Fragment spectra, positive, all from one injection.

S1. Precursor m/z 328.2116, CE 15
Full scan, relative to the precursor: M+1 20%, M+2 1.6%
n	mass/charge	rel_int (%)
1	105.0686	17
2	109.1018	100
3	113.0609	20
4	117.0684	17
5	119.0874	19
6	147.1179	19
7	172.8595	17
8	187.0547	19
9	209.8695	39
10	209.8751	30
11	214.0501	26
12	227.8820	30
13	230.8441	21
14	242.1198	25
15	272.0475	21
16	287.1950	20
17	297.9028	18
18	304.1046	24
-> The ion is C17H30NO5+. Another ion of the same compound would help confirm this. Some main peaks are unassigned, so the spectrum may be mixed. RT 337 s.

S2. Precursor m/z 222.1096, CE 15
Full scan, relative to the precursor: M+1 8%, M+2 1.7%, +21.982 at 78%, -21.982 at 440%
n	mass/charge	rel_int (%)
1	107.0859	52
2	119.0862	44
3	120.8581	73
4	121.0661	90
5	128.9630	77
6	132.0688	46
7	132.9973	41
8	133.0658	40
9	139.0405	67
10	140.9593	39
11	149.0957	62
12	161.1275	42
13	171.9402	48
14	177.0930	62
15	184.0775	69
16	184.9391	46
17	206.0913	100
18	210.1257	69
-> Tentative composition C10H17NNaO3+. Another ion of the same compound would help confirm this. Some main peaks are unassigned, so the spectrum may be mixed. RT 346 s.

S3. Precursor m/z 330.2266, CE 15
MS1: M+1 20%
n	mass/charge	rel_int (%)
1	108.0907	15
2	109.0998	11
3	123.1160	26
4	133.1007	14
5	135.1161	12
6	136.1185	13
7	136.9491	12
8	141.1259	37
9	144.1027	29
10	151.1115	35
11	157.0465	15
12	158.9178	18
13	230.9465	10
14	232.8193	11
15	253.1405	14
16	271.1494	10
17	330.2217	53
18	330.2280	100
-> Tentative composition C17H32NO5+. RT 304 s.

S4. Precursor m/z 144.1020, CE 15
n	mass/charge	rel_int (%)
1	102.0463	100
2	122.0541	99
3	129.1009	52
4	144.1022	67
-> Tentative composition C7H14NO2+. Some main peaks are unassigned, so the spectrum may be mixed. The spectrum may be mixed. RT 316 s.

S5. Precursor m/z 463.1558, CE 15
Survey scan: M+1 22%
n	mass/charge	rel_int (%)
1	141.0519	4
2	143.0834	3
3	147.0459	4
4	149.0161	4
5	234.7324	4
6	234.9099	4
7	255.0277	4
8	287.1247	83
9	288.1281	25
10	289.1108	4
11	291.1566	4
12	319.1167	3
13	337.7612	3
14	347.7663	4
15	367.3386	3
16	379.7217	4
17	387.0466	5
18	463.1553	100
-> Tentative composition C21H28NaO10+. A better scan would help confirm this. RT 320 s.
Peaks:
463.1553 precursor
291.1566 C15H24NaO4+
289.1108 C9H21O10+
287.1247 C15H20NaO4+
255.0277 C12H8NaO5+
141.0519 C5H10NaO3+

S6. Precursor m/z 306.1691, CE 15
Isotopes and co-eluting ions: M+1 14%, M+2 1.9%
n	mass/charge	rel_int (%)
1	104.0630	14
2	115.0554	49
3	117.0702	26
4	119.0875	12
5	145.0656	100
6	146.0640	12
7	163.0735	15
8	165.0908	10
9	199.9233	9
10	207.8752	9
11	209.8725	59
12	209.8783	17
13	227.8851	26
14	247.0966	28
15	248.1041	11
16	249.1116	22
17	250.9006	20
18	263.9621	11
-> Tentative composition C17H24NO4+. RT 331 s.
Peaks:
249.1116 C14H17O4+
247.0966 C14H15O4+
165.0908 C10H13O2+
145.0656 C10H9O+
117.0702 C9H9+
115.0554 C9H7+

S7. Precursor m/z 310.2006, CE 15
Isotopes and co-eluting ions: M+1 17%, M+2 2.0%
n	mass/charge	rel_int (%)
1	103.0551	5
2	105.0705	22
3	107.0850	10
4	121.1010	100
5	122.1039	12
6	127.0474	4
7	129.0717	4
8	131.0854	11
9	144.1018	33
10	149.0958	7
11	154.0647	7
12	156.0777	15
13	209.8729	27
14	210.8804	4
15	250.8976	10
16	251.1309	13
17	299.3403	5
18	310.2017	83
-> Tentative composition C17H28NO4+. RT 340 s.
Peaks:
310.2017 precursor
154.0647 C11H8N+
149.0958 C10H13O+
144.1018 C7H14NO2+
131.0854 C10H11+
121.1010 C9H13+
107.0850 C8H11+
105.0705 C8H9+
103.0551 C8H7+

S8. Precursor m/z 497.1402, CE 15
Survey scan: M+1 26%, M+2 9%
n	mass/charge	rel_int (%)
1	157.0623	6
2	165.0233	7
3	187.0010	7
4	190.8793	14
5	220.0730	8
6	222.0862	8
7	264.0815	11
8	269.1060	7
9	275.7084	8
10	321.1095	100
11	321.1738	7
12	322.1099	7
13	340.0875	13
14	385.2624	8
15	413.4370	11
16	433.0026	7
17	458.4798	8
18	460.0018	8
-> Tentative composition C24H26NaO10+. A better scan would help confirm this. RT 317 s.
Peaks:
321.1095 C18H18NaO4+
157.0623 C9H10NaO+

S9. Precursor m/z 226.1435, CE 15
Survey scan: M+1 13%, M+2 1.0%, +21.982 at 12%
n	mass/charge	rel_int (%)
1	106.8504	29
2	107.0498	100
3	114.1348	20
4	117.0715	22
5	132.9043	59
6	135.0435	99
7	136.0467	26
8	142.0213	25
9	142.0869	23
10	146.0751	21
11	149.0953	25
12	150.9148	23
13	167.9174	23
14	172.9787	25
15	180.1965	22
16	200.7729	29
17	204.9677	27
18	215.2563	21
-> Tentative composition C12H20NO3+. Some main peaks are unassigned, so the spectrum may be mixed. RT 308 s.

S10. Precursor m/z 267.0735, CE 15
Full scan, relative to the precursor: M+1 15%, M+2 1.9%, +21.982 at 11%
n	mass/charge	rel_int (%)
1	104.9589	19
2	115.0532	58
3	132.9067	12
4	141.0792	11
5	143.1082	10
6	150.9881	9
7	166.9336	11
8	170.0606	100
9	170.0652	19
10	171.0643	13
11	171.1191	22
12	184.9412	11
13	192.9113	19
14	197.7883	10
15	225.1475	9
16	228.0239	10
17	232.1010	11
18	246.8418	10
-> Tentative composition C13H12N2NaO3+. A better scan would help confirm this. RT 328 s.
Chance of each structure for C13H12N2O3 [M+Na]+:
11% 2-[3-(1H-indol-2-yl)prop-2-enoylamino]acetic acid, O=C(O)CNC(=O)C=Cc1cc2ccccc2[nH]1
4% Indolyl-3-acryloylglycine, O=C(O)CNC(=O)C=Cc1c[nH]c2ccccc12
85% other
Peaks:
170.0606 C11H8NO+

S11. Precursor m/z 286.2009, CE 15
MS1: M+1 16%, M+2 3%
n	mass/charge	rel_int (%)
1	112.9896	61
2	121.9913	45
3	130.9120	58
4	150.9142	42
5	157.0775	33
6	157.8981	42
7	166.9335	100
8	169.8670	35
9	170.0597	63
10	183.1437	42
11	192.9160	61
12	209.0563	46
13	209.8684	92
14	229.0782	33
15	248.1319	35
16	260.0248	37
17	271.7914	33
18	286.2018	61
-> Tentative composition C15H28NO4+. A better scan would help confirm this. Some main peaks are unassigned, so the spectrum may be mixed. RT 329 s.

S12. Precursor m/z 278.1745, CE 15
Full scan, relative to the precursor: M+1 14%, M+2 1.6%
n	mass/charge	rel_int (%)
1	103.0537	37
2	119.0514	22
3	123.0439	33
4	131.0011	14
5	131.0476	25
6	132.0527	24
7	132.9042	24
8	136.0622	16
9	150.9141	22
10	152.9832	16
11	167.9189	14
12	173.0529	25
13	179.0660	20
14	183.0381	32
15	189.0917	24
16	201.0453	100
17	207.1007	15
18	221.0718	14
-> Tentative composition C16H24NO3+. Some main peaks are unassigned, so the spectrum may be mixed. RT 349 s.

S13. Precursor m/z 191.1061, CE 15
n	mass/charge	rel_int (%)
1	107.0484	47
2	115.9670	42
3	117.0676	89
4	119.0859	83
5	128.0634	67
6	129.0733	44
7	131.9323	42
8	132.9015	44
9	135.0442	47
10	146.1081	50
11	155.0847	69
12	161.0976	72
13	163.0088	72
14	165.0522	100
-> The ion is C12H15O2+. The spectrum may be mixed. RT 302 s.
Chance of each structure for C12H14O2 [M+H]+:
36% Ligustilide, CCCC=C1OC(=O)C2=C1CCC=C2
12% 3-butylidene-3a,4-dihydro-2-benzofuran-1-one, CCCC=C1OC(=O)C2=CC=CCC12
52% other
Peaks:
161.0976 C11H13O+
155.0847 C12H11+
135.0442 C8H7O2+
119.0859 C9H11+
107.0484 C7H7O+

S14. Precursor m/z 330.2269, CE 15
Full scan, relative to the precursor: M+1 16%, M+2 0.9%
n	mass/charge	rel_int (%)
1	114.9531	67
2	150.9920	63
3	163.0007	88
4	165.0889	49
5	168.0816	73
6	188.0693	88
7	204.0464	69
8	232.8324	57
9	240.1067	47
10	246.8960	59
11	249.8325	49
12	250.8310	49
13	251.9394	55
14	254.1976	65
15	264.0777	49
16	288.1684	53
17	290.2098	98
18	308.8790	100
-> Tentative composition C17H32NO5+. A better scan would help confirm this. Some main peaks are unassigned, so the spectrum may be mixed. RT 342 s.

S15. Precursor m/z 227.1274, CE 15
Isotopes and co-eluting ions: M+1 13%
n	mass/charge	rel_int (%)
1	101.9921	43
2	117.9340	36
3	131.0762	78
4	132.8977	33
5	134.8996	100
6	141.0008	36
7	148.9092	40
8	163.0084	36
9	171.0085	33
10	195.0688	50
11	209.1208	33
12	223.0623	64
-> Tentative composition C12H19O4+. A better scan would help confirm this. Some main peaks are unassigned, so the spectrum may be mixed. RT 297 s.

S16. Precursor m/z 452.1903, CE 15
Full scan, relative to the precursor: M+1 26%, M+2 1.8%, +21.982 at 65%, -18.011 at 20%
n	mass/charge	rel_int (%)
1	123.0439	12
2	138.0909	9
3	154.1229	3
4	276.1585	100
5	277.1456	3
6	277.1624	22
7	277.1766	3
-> C22H30NO9+; most likely C22H29NO9 as [M+H]+. No structure assigned. RT 341 s.
Peaks:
276.1585 C16H22NO3+
138.0909 C8H12NO+
123.0439 C7H7O2+

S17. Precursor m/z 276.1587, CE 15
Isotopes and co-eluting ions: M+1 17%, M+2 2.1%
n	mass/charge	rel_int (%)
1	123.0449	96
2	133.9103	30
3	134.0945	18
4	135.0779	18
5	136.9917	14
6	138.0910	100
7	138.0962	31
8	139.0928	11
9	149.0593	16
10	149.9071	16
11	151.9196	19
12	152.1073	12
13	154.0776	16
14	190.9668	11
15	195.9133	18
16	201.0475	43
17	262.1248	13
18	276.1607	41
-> Tentative composition C16H22NO3+. RT 341 s.
Peaks:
276.1607 precursor
152.1073 C9H14NO+
149.0593 C9H9O2+
138.0910 C8H12NO+
123.0449 C7H7O2+

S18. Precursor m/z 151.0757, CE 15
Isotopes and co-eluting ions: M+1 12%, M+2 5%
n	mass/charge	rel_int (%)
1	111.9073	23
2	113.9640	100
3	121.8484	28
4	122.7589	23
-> Tentative composition C9H11O2+. Some main peaks are unassigned, so the spectrum may be mixed. RT 326 s.

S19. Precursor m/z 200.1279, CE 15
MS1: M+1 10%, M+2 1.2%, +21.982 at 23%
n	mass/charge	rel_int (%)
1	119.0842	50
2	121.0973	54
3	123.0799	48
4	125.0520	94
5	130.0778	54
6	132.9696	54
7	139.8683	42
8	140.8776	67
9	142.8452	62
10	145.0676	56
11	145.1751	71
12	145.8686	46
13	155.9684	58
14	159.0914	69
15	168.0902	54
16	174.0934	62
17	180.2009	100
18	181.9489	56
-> Tentative composition C10H18NO3+. Some main peaks are unassigned, so the spectrum may be mixed. RT 345 s.

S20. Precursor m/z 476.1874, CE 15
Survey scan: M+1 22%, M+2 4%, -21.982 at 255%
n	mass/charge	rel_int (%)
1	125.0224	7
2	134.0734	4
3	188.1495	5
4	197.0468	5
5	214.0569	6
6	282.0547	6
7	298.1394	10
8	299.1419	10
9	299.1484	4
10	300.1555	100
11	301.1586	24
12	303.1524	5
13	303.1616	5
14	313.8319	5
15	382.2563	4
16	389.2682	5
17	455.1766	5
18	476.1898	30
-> C22H31NNaO9+; most likely C22H31NO9 as [M+Na]+. No structure assigned. Another ion of the same compound would help confirm this. RT 349 s.
Peaks:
476.1898 precursor
300.1555 C16H23NNaO3+
214.0569 C5H12NO8+

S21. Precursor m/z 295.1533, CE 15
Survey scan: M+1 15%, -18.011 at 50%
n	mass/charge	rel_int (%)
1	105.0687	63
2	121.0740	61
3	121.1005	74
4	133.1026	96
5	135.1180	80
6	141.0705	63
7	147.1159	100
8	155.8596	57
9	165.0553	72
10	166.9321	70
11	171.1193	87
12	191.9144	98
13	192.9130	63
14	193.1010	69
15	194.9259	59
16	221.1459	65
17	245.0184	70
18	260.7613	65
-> Tentative composition C16H23O5+. Some main peaks are unassigned, so the spectrum may be mixed. RT 337 s.

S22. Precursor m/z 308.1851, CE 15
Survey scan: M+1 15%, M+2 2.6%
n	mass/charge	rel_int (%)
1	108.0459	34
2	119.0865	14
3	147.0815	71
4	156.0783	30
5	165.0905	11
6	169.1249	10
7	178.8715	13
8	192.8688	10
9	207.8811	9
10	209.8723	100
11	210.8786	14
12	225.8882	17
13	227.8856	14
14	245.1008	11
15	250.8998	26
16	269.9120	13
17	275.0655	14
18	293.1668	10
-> Tentative composition C17H26NO4+. Some main peaks are unassigned, so the spectrum may be mixed. RT 320 s.

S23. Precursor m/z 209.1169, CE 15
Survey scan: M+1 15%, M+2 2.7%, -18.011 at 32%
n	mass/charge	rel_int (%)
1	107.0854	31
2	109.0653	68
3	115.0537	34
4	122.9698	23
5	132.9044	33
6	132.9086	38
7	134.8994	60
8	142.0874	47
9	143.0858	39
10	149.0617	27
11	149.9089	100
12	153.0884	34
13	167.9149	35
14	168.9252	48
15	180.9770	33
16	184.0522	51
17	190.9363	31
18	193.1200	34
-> The ion is C12H17O3+. A better scan would help confirm this. Some main peaks are unassigned, so the spectrum may be mixed. RT 301 s.

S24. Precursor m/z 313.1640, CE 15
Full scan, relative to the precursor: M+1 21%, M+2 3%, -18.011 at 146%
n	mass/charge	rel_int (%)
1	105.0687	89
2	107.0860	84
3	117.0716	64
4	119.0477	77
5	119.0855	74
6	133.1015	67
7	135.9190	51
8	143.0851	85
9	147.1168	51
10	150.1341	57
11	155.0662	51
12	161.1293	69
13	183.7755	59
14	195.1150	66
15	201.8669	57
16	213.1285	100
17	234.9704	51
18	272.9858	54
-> Tentative composition C16H25O6+. RT 338 s.

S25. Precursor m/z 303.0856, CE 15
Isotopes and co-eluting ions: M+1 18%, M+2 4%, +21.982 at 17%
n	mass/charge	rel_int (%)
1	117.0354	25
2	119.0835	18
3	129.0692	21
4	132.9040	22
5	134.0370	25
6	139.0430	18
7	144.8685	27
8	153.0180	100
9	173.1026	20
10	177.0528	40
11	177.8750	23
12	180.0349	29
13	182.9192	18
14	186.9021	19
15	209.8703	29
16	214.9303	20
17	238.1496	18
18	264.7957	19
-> Tentative composition C16H15O6+. Some main peaks are unassigned, so the spectrum may be mixed. RT 298 s.

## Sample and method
Instrument: Waters SYNAPT G2-S
